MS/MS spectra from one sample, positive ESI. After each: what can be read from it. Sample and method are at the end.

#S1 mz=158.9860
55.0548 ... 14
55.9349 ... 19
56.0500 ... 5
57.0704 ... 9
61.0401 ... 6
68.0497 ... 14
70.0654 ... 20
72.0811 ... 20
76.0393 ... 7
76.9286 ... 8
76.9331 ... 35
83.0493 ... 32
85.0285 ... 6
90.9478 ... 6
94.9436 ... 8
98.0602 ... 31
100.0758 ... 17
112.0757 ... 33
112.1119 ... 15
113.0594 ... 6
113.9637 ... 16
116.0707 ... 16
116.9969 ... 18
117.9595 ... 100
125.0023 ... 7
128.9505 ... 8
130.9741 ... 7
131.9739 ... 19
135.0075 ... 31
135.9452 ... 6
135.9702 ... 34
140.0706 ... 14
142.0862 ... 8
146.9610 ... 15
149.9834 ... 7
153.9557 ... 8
Likely inorganic or metal-containing ion. A better scan would help confirm this. Confidence 0.78. RT = 388 s

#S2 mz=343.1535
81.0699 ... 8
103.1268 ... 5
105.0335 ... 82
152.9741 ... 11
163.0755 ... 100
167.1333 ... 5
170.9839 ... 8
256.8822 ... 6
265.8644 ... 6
Fragment formulas: 163.0755 C10H11O2+, 105.0335 C7H5O+. Tentatively Di(propylene glycol) dibenzoate, CC(COCC(C)OC(=O)c1ccccc1)OC(=O)c1ccccc1 (C20H22O5, [M+H]+). Class: Benzene and substituted derivatives. Confidence 0.51. RT = 388 s.
Ranked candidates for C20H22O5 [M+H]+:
Di(propylene glycol) dibenzoate, CC(COCC(C)OC(=O)c1ccccc1)OC(=O)c1ccccc1 51%
2-(2-benzoyloxypropoxy)propyl benzoate, CC(COC(=O)c1ccccc1)OCC(C)OC(=O)c1ccccc1 22%
3-(3-benzoyloxypropoxy)propyl benzoate, O=C(OCCCOCCCOC(=O)c1ccccc1)c1ccccc1 12%
2-(1-benzoyloxypropan-2-yloxy)propyl benzoate, CC(COC(=O)c1ccccc1)OC(C)COC(=O)c1ccccc1 6%
other 9%

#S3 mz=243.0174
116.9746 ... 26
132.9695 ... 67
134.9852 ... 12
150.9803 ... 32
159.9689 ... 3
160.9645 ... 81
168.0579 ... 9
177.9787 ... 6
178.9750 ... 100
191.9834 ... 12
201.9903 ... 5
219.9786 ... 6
Likely inorganic or metal-containing ion. Confidence 0.80. RT = 386 s

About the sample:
Species: Homo sapiens
MS platform: Q Exactive
Preparation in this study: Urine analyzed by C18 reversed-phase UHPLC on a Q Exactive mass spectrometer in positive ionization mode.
This injection: clinical group: healthy; method: C18 RP-UHPLC positive mode, Q Exactive; material: urine
Data set: SEED Grants - - Urine
